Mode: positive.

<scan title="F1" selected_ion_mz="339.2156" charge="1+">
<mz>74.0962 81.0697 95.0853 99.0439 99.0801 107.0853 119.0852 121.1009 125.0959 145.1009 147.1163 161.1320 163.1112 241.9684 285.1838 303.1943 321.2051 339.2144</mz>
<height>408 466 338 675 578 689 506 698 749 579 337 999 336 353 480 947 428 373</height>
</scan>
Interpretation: Neutral losses: H2O to 321.2051, 2 H2O to 303.1943, 3 H2O to 285.1838. Fragments with one fitting formula: 163.1112 C11H15O+, 161.1320 C12H17+, 147.1163 C11H15+, 145.1009 C11H13+, 125.0959 C8H13O+, 119.0852 C9H11+, 107.0853 C8H11+, 99.0801 C6H11O+, 99.0439 C5H7O2+, 95.0853 C7H11+, 81.0697 C6H9+, 74.0962 C4H12N+. No formula scored well. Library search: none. Observed at 3.8 min.

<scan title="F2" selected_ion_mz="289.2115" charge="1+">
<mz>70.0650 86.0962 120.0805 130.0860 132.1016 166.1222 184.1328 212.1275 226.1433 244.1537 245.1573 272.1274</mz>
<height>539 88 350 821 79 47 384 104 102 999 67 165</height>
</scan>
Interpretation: Tentative composition C14H29N2O4+. Confidence 0.59. Observed at 3.8 min.
Assigned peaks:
- 244.1537 C12H22NO4+ loss of C2H7N
- 226.1433 C12H20NO3+ loss of C2H9NO
- 212.1275 C11H18NO3+ loss of C3H11NO
- 184.1328 C10H18NO2+
- 132.1016 C6H14NO2+
- 130.0860 C6H12NO2+
- 120.0805 C8H10N+
- 86.0962 C5H12N+
- 70.0650 C4H8N+

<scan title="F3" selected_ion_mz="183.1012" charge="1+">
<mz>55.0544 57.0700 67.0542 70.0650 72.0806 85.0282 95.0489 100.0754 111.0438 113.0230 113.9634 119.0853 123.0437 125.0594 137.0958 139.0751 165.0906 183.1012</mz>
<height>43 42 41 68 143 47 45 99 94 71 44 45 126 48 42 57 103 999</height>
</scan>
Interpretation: Neutral losses: H2O to 165.0906, CH2O2 to 137.0958, CH2O2 + H2O to 119.0853. Fragments with one fitting formula: 139.0751 C8H11O2+, 137.0958 C9H13O+, 125.0594 C7H9O2+, 123.0437 C7H7O2+, 119.0853 C9H11+, 113.0230 C5H5O3+, 111.0438 C6H7O2+, 95.0489 C6H7O+, 85.0282 C4H5O2+, 72.0806 C4H10N+, 67.0542 C5H7+, 57.0700 C4H9+, 55.0544 C4H7+. No formula scored well. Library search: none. Observed at 3.8 min.

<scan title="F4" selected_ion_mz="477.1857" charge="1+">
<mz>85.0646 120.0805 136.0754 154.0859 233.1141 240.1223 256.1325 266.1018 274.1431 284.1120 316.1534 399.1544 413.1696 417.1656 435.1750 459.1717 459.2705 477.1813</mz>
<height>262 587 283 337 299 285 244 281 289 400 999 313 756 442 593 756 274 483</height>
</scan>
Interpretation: Neutral losses: C2H2O to 435.1750, C2H4O2 to 417.1656, CH2O2 + H2O to 413.1696. Fragments with one fitting formula: 154.0859 C8H12NO2+, 136.0754 C8H10NO+, 120.0805 C8H10N+, 85.0646 C5H9O+. Commonly read as 136.0754 (tyrosine immonium), 120.0805 (phenylalanine immonium), though other structures fit. No formula scored well. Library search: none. Observed at 3.8 min.

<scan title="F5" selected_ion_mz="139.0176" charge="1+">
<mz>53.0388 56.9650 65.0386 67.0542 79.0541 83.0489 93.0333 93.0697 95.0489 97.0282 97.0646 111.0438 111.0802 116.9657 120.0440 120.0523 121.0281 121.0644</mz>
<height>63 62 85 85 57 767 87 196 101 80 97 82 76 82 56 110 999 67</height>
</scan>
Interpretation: Reads as calcium adduct ion (CaC4H7N2O+). This scan alone may not settle the call. Confidence 0.77. Observed at 3.8 min.

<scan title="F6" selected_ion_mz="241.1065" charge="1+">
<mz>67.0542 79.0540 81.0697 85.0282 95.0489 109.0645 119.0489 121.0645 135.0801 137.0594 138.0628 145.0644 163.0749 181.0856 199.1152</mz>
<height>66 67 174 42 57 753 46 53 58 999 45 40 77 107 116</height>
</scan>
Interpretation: Likely formula C12H16O5 ([M+H]+, ion C12H17O5+). Confidence 0.76. Observed at 3.8 min.
Assigned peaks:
- 181.0856 C10H13O3+ loss of C2H4O2
- 163.0749 C10H11O2+ loss of C2H6O3
- 145.0644 C10H9O+ loss of C2H8O4
- 137.0594 C8H9O2+
- 135.0801 C9H11O+
- 121.0645 C8H9O+
- 119.0489 C8H7O+
- 109.0645 C7H9O+
- 95.0489 C6H7O+
- 85.0282 C4H5O2+
- 81.0697 C6H9+
- 79.0540 C6H7+
- 67.0542 C5H7+

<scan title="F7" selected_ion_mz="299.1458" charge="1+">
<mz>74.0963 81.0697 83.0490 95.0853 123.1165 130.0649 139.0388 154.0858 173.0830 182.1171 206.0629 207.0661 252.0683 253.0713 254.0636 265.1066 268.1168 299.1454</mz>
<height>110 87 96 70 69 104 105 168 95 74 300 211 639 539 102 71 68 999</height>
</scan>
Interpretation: Tentative composition C13H24NaO6+. This ion alone may not settle the call. Much of the strong signal is not assigned to this ion. Observed at 3.8 min.

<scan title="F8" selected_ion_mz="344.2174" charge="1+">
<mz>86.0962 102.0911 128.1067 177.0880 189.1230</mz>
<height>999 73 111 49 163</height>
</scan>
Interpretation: Likely formula C16H29N3O5 ([M+H]+, ion C16H30N3O5+). Confidence 0.83. Observed at 3.8 min.
Assigned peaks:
- 189.1230 C8H17N2O3+
- 128.1067 C7H14NO+
- 102.0911 C5H12NO+
- 86.0962 C5H12N+

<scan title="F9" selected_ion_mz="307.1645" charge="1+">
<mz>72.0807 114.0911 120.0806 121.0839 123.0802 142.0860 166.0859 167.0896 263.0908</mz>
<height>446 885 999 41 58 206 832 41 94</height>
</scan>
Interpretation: [M+H]+ of C16H22N2O4; a weak lead is Acetyl-valyl-phenylalanine, CC(=O)NC(C(=O)NC(Cc1ccccc1)C(=O)O)C(C)C or something close to it. Confidence 0.55. Observed at 3.8 min.
Candidates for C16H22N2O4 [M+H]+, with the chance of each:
- 55% Acetyl-valyl-phenylalanine, CC(=O)NC(C(=O)NC(Cc1ccccc1)C(=O)O)C(C)C
- 45% other
Assigned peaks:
- 166.0859 C9H12NO2+
- 142.0860 C7H12NO2+
- 123.0802 C8H11O+
- 120.0806 C8H10N+
- 114.0911 C6H12NO+
- 72.0807 C4H10N+

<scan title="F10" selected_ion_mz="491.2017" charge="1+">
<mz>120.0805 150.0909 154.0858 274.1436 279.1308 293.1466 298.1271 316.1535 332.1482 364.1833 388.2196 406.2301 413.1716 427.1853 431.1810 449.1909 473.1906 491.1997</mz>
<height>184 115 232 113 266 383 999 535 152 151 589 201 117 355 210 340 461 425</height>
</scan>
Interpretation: Tentative composition C24H31N2O9+. Confidence 0.56. Observed at 3.8 min.
Assigned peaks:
- 491.1997 C24H31N2O9+ (precursor)
- 473.1906 C24H29N2O8+ loss of H2O
- 449.1909 C22H29N2O8+ loss of C2H2O
- 431.1810 C22H27N2O7+ loss of C2H4O2
- 427.1853 C23H27N2O6+ loss of CH2O2 + H2O
- 332.1482 C18H22NO5+
- 316.1535 C18H22NO4+
- 298.1271 C14H20NO6+
- 274.1436 C16H20NO3+
- 154.0858 C8H12NO2+
- 150.0909 C9H12NO+
- 120.0805 C8H10N+

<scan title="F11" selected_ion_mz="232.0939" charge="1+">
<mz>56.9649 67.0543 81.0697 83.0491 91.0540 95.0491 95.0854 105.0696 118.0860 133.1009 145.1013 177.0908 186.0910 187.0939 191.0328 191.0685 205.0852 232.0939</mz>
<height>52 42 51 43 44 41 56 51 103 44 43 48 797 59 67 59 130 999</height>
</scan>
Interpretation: Ion formula C11H15NNaO3+; adduct and structure open. This ion alone may not settle the call. Observed at 3.8 min.

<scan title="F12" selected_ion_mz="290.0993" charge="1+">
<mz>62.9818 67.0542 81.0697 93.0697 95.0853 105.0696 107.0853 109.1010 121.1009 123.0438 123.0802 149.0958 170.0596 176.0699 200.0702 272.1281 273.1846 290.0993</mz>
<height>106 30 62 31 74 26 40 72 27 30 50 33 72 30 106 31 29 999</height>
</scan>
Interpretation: Tentative composition C13H17NNaO5+. This scan alone may not settle the call. Confidence 0.82. Observed at 3.9 min.
Assigned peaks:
- 290.0993 C13H17NNaO5+ (precursor)
- 200.0702 C12H10NO2+ loss of CH7NaO3
- 176.0699 C10H10NO2+
- 170.0596 C11H8NO+
- 149.0958 C10H13O+
- 123.0802 C8H11O+
- 123.0438 C7H7O2+
- 109.1010 C8H13+
- 107.0853 C8H11+
- 105.0696 C8H9+
- 95.0853 C7H11+
- 93.0697 C7H9+
- 81.0697 C6H9+
- 67.0542 C5H7+

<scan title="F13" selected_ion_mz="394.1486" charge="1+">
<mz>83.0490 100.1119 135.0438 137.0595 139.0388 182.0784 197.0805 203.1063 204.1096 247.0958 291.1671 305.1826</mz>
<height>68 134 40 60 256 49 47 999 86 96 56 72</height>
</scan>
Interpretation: Tentative composition C19H24NO8+. Confidence 0.51. Observed at 3.9 min.
Assigned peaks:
- 247.0958 C14H15O4+
- 203.1063 C13H15O2+
- 197.0805 C10H13O4+
- 139.0388 C7H7O3+
- 137.0595 C8H9O2+
- 135.0438 C8H7O2+
- 83.0490 C5H7O+

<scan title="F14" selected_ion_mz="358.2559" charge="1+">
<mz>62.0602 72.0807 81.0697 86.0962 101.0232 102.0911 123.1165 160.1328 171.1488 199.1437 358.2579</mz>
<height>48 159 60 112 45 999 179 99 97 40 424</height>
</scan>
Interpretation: Tentative composition C19H36NO5+. Confidence 0.61. Observed at 3.9 min.
Candidates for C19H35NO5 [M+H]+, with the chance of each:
- 12% CCCCOC(=O)CCC(=O)OC1CC(C)(C)N(CCO)C(C)(C)C1 (in silico)
- 88% other
Assigned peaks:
- 358.2579 C19H36NO5+ (precursor)
- 160.1328 C8H18NO2+
- 123.1165 C9H15+
- 102.0911 C5H12NO+
- 101.0232 C4H5O3+
- 86.0962 C5H12N+
- 81.0697 C6H9+
- 72.0807 C4H10N+
- 62.0602 C2H8NO+

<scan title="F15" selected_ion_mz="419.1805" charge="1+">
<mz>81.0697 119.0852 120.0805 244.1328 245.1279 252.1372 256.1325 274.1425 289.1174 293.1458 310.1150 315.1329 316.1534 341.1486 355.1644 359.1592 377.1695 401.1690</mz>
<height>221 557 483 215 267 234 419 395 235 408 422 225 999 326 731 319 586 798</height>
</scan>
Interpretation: Neutral losses: H2O to 401.1690, C2H2O to 377.1695, C2H4O2 to 359.1592, CH2O2 + H2O to 355.1644. Formula candidates: C21H27N2O7+, score 0.90. Top candidate: [M+H]+ of C21H26N2O7. Under C21H27N2O7+: assigned ions: 401.1690 C21H25N2O6+, 377.1695 C19H25N2O6+, 359.1592 C19H23N2O5+, 355.1644 C20H23N2O4+, 341.1486 C19H21N2O4+, 316.1534 C18H22NO4+, 315.1329 C17H19N2O4+, 289.1174 C15H17N2O4+, 274.1425 C16H20NO3+, 256.1325 C16H18NO2+, 252.1372 C17H18NO+, 245.1279 C14H17N2O2+, 244.1328 C15H18NO2+, 120.0805 C8H10N+, 119.0852 C9H11+, 81.0697 C6H9+. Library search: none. Observed at 3.9 min.

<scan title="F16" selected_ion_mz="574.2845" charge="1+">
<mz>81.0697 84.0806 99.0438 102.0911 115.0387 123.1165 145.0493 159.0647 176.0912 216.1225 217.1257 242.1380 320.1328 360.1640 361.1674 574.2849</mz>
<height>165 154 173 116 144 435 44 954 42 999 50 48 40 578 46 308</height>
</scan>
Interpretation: Tentative composition C27H44NO12+. Confidence 0.78. Observed at 4.0 min.
Assigned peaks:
- 574.2849 C27H44NO12+ (precursor)
- 360.1640 C16H26NO8+
- 320.1328 C13H22NO8+
- 242.1380 C12H20NO4+
- 216.1225 C10H18NO4+
- 176.0912 C7H14NO4+
- 159.0647 C7H11O4+
- 145.0493 C6H9O4+
- 123.1165 C9H15+
- 115.0387 C5H7O3+
- 102.0911 C5H12NO+
- 99.0438 C5H7O2+
- 84.0806 C5H10N+
- 81.0697 C6H9+

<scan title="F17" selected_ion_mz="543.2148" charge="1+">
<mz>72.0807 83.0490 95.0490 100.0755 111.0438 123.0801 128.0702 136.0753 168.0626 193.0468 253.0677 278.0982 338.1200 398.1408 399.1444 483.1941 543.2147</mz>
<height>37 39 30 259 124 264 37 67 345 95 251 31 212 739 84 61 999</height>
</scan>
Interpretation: Likely formula C22H36N2O12 ([M+Na]+, ion C22H36N2NaO12+). This ion alone may not settle the call. Confidence 0.73. Observed at 4.0 min.
Assigned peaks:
- 543.2147 C22H36N2NaO12+ (precursor)
- 483.1941 C20H32N2NaO10+ loss of C2H4O2
- 398.1408 C16H25NNaO9+
- 338.1200 C14H21NNaO7+
- 253.0677 C10H14NaO6+
- 193.0468 C8H10NaO4+
- 168.0626 C6H11NNaO3+
- 136.0753 C8H10NO+
- 128.0702 C6H10NO2+
- 123.0801 C8H11O+
- 111.0438 C6H7O2+
- 100.0755 C5H10NO+
- 95.0490 C6H7O+
- 83.0490 C5H7O+
- 72.0807 C4H10N+

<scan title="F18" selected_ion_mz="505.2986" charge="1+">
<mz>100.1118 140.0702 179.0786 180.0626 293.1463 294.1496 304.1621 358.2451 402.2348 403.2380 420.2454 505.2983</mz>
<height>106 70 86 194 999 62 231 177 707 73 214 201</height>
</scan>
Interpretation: Likely formula C24H42N4O6 ([M+Na]+, ion C24H42N4NaO6+). Confidence 0.84. Observed at 4.0 min.
Candidates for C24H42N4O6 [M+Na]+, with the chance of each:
- 13% CCC(C)C(NC(=O)C1CCCN1C(C)=O)C(=O)N(C)C(C(=O)N(C)C(C)C(=O)O)C(C)CC (in silico)
- 87% other
Assigned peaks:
- 505.2983 C24H42N4NaO6+ (precursor)
- 420.2454 C20H35N3NaO5+ loss of C4H7NO
- 402.2348 C20H33N3NaO4+
- 358.2451 C19H33N3NaO2+
- 304.1621 C14H23N3NaO3+
- 293.1463 C13H22N2NaO4+
- 180.0626 C7H11NNaO3+
- 179.0786 C7H12N2NaO2+
- 140.0702 C7H10NO2+
- 100.1118 C6H14N+

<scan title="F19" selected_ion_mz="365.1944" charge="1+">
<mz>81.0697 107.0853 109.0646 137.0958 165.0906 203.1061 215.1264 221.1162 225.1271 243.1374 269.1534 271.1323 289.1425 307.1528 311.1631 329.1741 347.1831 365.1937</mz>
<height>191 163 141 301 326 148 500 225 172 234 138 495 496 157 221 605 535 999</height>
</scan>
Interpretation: Tentative composition C20H29O6+. Confidence 0.81. Observed at 4.0 min.
Assigned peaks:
- 365.1937 C20H29O6+ (precursor)
- 329.1741 C20H25O4+ loss of 2 H2O
- 311.1631 C20H23O3+ loss of 3 H2O
- 307.1528 C17H23O5+ loss of C3H6O
- 289.1425 C17H21O4+ loss of C3H8O2
- 271.1323 C17H19O3+ loss of C3H10O3
- 269.1534 C18H21O2+ loss of C2H8O4
- 243.1374 C16H19O2+
- 221.1162 C13H17O3+
- 215.1264 C11H19O4+
- 203.1061 C13H15O2+
- 165.0906 C10H13O2+
- 137.0958 C9H13O+
- 109.0646 C7H9O+
- 107.0853 C8H11+
- 81.0697 C6H9+

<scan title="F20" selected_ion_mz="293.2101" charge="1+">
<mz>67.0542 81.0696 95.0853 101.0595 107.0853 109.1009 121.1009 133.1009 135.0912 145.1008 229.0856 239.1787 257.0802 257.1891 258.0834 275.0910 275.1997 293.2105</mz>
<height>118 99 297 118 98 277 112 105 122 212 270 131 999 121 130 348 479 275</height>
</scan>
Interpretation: Ion formula C18H29O3+; adduct and structure open. Confidence 1.00. Observed at 4.0 min.
Assigned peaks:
- 293.2105 C18H29O3+ (precursor)
- 275.1997 C18H27O2+ loss of H2O
- 257.1891 C18H25O+ loss of 2 H2O
- 239.1787 C18H23+ loss of 3 H2O
- 145.1008 C11H13+
- 133.1009 C10H13+
- 109.1009 C8H13+
- 107.0853 C8H11+
- 101.0595 C5H9O2+
- 95.0853 C7H11+
- 81.0696 C6H9+
- 67.0542 C5H7+

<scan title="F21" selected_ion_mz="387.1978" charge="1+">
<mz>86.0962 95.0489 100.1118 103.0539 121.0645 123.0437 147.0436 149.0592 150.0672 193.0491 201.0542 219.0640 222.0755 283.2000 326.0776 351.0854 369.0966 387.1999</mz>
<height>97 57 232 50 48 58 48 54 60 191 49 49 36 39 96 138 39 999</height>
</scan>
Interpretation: Fragments with one fitting formula: 123.0437 C7H7O2+, 121.0645 C8H9O+, 103.0539 C8H7+, 100.1118 C6H14N+, 95.0489 C6H7O+, 86.0962 C5H12N+. No formula scored well. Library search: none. Observed at 4.0 min.

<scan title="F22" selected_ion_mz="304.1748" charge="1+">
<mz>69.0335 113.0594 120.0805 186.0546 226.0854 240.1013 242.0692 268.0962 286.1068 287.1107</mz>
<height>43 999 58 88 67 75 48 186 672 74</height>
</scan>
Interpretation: Likely formula C14H22O6 ([M+NH4]+, ion C14H26NO6+). Confidence 0.79. Observed at 4.1 min.
Candidates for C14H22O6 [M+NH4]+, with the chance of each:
- 48% C=C(C)C(=O)OCCOCCOCCOC(=O)C(=C)C
- 52% other
Assigned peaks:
- 113.0594 C6H9O2+
- 69.0335 C4H5O+

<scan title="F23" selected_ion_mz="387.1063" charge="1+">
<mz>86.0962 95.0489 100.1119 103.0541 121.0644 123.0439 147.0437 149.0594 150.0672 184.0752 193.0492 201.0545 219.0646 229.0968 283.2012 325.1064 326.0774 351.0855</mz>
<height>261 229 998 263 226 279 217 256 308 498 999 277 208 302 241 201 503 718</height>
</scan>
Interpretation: Neutral losses: 2 H2O to 351.0855. Fragments with one fitting formula: 123.0439 C7H7O2+, 121.0644 C8H9O+, 103.0541 C8H7+, 100.1119 C6H14N+, 95.0489 C6H7O+, 86.0962 C5H12N+. No formula scored well. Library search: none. Observed at 4.1 min.

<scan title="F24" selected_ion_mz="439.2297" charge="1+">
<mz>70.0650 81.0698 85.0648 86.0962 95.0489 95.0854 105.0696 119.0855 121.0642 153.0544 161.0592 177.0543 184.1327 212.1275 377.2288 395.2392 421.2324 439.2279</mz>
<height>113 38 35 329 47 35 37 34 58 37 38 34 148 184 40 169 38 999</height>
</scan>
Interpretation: Neutral losses: CO2 to 395.2392. Fragments with one fitting formula: 153.0544 C8H9O3+, 121.0642 C8H9O+, 119.0855 C9H11+, 105.0696 C8H9+, 95.0854 C7H11+, 95.0489 C6H7O+, 86.0962 C5H12N+, 85.0648 C5H9O+, 81.0698 C6H9+, 70.0650 C4H8N+. Commonly read as 86.0962 (leucine or isoleucine immonium), 70.0650 (proline immonium), though other structures fit. No formula scored well. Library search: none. Observed at 4.1 min.

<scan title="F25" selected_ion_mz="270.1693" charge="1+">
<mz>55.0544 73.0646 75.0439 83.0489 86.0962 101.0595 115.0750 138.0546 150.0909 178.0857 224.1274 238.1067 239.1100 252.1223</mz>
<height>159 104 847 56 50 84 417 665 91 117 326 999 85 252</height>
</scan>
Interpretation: Tentative composition C14H24NO4+. This scan alone may not settle the call. Confidence 0.89. Observed at 4.1 min.
Assigned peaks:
- 224.1274 C12H18NO3+ loss of C2H6O
- 150.0909 C9H12NO+
- 115.0750 C6H11O2+
- 101.0595 C5H9O2+
- 83.0489 C5H7O+
- 75.0439 C3H7O2+
- 73.0646 C4H9O+
- 55.0544 C4H7+

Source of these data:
Organism: Alternaria
Acquired on: Q Exactive
Material: fungal culture extract
Method: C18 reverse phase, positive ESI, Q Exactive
Extract: ethyl acetate
Time: 3 weeks
Study: Chemical and Genetic Fungal Diversity
